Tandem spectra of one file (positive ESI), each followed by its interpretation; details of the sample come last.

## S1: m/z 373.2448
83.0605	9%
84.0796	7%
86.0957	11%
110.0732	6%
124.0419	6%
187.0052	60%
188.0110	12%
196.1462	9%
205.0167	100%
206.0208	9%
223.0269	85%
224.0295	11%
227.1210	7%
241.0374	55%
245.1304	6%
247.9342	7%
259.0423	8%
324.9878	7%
Small ions: 86.0957 C5H12N+, 84.0796 C5H10N+, 83.0605 C4H7N2+. Elutes at 174 s.

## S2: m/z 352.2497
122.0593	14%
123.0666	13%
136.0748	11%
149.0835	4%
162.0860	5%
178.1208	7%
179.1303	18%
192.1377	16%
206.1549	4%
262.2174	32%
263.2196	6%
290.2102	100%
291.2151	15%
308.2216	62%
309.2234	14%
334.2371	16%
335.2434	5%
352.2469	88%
Ion C20H34NO4+, likely [M+H]+ of C20H33NO4; structure open. Elutes at 251 s.

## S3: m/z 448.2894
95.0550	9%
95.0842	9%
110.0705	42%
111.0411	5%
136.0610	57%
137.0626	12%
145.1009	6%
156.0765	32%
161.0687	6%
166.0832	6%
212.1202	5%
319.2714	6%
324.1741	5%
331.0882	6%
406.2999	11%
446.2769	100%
Small ions: 145.1009 C11H13+, 95.0842 C7H11+. Elutes at 259 s.

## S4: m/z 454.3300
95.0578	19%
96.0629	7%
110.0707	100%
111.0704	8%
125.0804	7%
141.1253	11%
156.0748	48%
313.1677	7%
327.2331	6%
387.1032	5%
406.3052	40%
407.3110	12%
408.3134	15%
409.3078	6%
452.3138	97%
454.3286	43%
Tentative composition C27H45NNaO3+. This ion alone may not settle the call. Estimated probability 0.79. Elutes at 274 s.
Fragment ions: 141.1253 C9H17O+; 406.3052 C26H41NNaO+ (CH4O2 lost); 454.3286 C27H45NNaO3+ (precursor)

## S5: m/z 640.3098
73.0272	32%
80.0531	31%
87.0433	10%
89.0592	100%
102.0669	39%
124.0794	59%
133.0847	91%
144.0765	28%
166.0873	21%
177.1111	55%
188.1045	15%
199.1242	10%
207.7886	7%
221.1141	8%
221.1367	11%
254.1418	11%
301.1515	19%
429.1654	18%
Small ions: 89.0592 C4H9O2+, 87.0433 C4H7O2+, 73.0272 C3H5O2+. Commonly read as 89.0592 (polyethylene glycol unit), though other structures fit. Elutes at 301 s.

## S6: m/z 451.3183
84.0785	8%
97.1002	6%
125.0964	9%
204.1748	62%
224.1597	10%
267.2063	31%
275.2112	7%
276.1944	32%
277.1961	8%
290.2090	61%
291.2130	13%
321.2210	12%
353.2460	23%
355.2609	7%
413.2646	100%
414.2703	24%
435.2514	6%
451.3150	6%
Small ions: 97.1002 C7H13+. Elutes at 342 s.

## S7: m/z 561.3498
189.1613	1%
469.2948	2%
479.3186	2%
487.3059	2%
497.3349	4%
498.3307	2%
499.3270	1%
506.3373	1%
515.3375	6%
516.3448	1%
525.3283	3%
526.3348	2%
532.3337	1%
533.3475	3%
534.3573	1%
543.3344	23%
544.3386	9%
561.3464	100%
Mass differences fit H2O to 543.3344, CO to 533.3475, CH2O2 to 515.3375. Elutes at 346 s.

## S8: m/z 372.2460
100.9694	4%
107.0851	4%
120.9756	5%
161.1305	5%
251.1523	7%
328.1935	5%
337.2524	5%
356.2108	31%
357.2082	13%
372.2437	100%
Small ions: 161.1305 C12H17+, 107.0851 C8H11+. Elutes at 354 s.

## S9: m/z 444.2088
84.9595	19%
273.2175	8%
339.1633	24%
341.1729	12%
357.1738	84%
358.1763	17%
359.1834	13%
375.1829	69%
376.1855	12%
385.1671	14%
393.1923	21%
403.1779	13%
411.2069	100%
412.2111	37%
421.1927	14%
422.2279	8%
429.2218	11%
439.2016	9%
Unknown. Elutes at 356 s.

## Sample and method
Organism: Homo sapiens
Acquired on: maXis
Preparation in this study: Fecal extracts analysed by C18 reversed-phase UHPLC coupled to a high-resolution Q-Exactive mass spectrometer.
Clinical group: Crohn's disease
Material: feces
Project: IBD Severity Part 2 Human Samples
Repository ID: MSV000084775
